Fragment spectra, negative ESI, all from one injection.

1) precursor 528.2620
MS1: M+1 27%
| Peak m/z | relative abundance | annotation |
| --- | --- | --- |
| 122.976 | 45 | C2H3O4S- |
| 124.007 | 36 | C2H6NO3S- |
| 510.256 | 8 |  |
| 528.262 | 999 | precursor |
-> Best ion formula, uncertain: C26H42NO8S-. Likely class: Steroids and steroid derivatives. Retention 4.1 min. Energy setting: 30.
Possible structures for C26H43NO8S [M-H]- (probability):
  CC(C=CC(=O)NCCS(=O)(=O)O)C1CCC2C3C(O)C(O)C4CC(O)CCC4(C)C3CC(O)C12C: 0.30
  something else: 0.70

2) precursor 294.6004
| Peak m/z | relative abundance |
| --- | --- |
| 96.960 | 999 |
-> Reads as inorganic or metal-containing ion. This scan alone may not settle the call. Retention 4.1 min. Energy setting: 30.

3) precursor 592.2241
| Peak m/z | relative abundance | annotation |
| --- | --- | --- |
| 512.267 | 999 | C26H42NO7S- loss of SO3 |
| 513.271 | 40 |  |
-> Ion C26H42NO10S2-, likely [M-H]- of C26H43NO10S2; structure open. Retention 4.1 min. Energy setting: 30.
Possible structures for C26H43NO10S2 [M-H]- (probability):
  Taurocholenate sulfate, CC(C=CC(=O)NCCS(=O)(=O)O)C1CCC2C3C(O)CC4CC(OS(=O)(=O)O)CCC4(C)C3CC(O)C12C: 0.19
  something else: 0.81

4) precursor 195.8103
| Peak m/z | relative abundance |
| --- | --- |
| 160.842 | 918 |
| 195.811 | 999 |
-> Reads as inorganic or metal-containing ion. Retention 4.2 min. Energy setting: 30.

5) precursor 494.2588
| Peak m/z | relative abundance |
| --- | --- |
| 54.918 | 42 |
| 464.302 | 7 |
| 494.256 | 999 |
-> Best ion formula, uncertain: C26H40NO6S-. Possibly formed in the source. Retention 4.1 min. Energy setting: 30.

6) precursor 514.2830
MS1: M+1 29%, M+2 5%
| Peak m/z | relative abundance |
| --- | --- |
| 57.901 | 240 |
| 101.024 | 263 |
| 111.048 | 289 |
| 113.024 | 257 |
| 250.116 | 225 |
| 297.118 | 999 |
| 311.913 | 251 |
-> Best ion formula, uncertain: C26H44NO7S-. This scan alone may not settle the call. Retention 4.2 min. Energy setting: 30.

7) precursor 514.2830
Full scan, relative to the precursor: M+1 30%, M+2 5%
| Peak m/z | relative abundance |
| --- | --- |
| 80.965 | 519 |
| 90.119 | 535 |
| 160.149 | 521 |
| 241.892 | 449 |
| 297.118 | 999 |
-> Best ion formula, uncertain: C26H44NO7S-. Possibly formed in the source. Retention 4.2 min. Energy setting: 30.

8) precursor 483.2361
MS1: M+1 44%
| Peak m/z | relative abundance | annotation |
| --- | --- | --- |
| 78.959 | 207 | O3P- |
| 96.969 | 19 | H2O4P- |
| 152.995 | 208 | C3H6O5P- |
| 171.006 | 358 | C3H8O6P- |
| 391.188 | 418 | C18H32O7P- loss of C3H8O3 |
| 392.191 | 10 |  |
| 409.199 | 32 | C18H34O8P- loss of C3H6O2 |
| 483.235 | 999 | precursor |
-> Ion C21H40O10P-, likely [M-H]- of C21H41O10P; structure open. Retention 4.1 min. Energy setting: 30.

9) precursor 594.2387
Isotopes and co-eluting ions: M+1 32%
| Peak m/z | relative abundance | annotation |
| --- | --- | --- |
| 512.267 | 23 |  |
| 514.282 | 999 | C26H44NO7S- loss of SO3 |
| 515.286 | 70 |  |
-> Ion C26H44NO10S2-, likely [M-H]- of C26H45NO10S2; structure open. Retention 4.1 min. Energy setting: 30.
Possible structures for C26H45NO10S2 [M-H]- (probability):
  CC(CCC(=O)NCCS(=O)(=O)O)C1CCC2C3C(OS(=O)(=O)O)CC4CC(O)CCC4(C)C3CC(O)C12C: 0.12
  CC(CCC(=O)NCCS(=O)(=O)O)C1CCC2C3C(OS(=O)(=O)O)C(O)C4CC(O)CCC4(C)C3CCC12C: 0.10
  3-Sulfocholyltaurine, CC(CCC(=O)NCCS(=O)(=O)O)C1CCC2C3C(O)CC4CC(OS(=O)(=O)O)CCC4(C)C3CC(O)C12C: 0.10
  something else: 0.68

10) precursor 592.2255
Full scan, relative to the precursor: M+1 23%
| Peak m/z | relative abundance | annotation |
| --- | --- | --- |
| 512.267 | 999 | C26H42NO7S- loss of SO3 |
| 513.271 | 43 |  |
-> Ion C26H42NO10S2-, likely [M-H]- of C26H43NO10S2; structure open. Likely class: Steroids and steroid derivatives. Retention 4.2 min. Energy setting: 30.
Possible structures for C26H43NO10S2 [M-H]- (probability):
  Taurocholenate sulfate, CC(C=CC(=O)NCCS(=O)(=O)O)C1CCC2C3C(O)CC4CC(OS(=O)(=O)O)CCC4(C)C3CC(O)C12C: 0.19
  something else: 0.81

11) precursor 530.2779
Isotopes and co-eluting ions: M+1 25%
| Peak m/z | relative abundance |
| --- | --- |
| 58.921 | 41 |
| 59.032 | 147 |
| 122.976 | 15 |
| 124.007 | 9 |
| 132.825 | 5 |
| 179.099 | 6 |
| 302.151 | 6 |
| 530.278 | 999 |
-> Best ion formula, uncertain: C26H44NO8S-. This scan alone may not settle the call. Retention 4.1 min. Energy setting: 30.

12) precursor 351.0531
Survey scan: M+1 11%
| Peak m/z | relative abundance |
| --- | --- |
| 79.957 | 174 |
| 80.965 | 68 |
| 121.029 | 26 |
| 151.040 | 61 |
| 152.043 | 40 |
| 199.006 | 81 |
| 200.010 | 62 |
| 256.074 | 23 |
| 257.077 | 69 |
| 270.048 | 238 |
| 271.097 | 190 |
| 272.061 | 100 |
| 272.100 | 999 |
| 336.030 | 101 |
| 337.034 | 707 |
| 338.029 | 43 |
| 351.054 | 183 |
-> Composition C16H15O7S-; not identified further. This scan alone may not settle the call. Much of the strong signal is not assigned to this ion. Retention 4.1 min. Energy setting: 30.

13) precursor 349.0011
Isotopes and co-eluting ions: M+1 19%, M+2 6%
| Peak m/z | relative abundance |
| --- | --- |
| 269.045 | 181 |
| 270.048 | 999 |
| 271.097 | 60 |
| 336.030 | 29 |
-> Best ion formula, uncertain: C15H9O8S-. Much of the strong signal is not assigned to this ion. Retention 4.1 min. Energy setting: 30.

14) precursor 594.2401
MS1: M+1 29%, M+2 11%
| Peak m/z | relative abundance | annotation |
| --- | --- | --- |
| 514.283 | 309 | C26H44NO7S- loss of SO3 |
| 515.286 | 999 | C26H43O10- loss of HNS2 |
| 516.284 | 69 |  |
-> Best ion formula, uncertain: C26H44NO10S2-. Retention 4.2 min. Energy setting: 30.

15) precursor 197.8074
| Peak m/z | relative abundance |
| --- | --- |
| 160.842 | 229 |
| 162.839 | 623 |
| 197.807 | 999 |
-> Reads as inorganic or metal-containing ion. This scan alone may not settle the call. Retention 4.2 min. Energy setting: 30.

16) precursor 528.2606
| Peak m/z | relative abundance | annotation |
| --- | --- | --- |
| 122.976 | 172 | C2H3O4S- |
| 124.007 | 54 | C2H6NO3S- |
| 510.249 | 15 |  |
| 528.262 | 999 | precursor |
-> Best ion formula, uncertain: C26H42NO8S-. Retention 4.1 min. Energy setting: 30.
Possible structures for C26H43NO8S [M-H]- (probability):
  CC(C=CC(=O)NCCS(=O)(=O)O)C1CCC2C3C(O)C(O)C4CC(O)CCC4(C)C3CC(O)C12C: 0.30
  something else: 0.70

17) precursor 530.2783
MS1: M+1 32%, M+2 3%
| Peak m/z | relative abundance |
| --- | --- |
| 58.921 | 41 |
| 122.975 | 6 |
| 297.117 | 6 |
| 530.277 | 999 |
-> Best ion formula, uncertain: C26H44NO8S-. This scan alone may not settle the call. Retention 4.2 min. Energy setting: 30.

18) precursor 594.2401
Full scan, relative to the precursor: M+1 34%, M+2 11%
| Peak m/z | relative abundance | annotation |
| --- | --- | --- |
| 514.282 | 999 | C26H44NO7S- loss of SO3 |
| 515.286 | 63 |  |
-> Ion C26H44NO10S2-, likely [M-H]- of C26H45NO10S2; structure open. Retention 4.2 min. Energy setting: 30.
Possible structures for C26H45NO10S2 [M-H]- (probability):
  CC(CCC(=O)NCCS(=O)(=O)O)C1CCC2C3C(OS(=O)(=O)O)CC4CC(O)CCC4(C)C3CC(O)C12C: 0.12
  CC(CCC(=O)NCCS(=O)(=O)O)C1CCC2C3C(OS(=O)(=O)O)C(O)C4CC(O)CCC4(C)C3CCC12C: 0.10
  3-Sulfocholyltaurine, CC(CCC(=O)NCCS(=O)(=O)O)C1CCC2C3C(O)CC4CC(OS(=O)(=O)O)CCC4(C)C3CC(O)C12C: 0.10
  something else: 0.68

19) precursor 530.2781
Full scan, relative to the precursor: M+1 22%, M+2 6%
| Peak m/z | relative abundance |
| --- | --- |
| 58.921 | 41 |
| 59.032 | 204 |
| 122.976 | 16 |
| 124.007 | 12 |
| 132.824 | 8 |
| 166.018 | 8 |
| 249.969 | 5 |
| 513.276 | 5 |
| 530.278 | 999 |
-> Best ion formula, uncertain: C26H44NO8S-. This scan alone may not settle the call. Retention 4.1 min. Energy setting: 30.

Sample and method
Organism or sample type: Mus musculus
MS platform: Thermo Orbitrap Exploris 120
Dose: 12 mg/kg
Time: 8 weeks
Strain: C57BL/6J
Treatment: sodium fluoride (gavage)
Extract: 80% methanol-water
Material: ileal contents
Project: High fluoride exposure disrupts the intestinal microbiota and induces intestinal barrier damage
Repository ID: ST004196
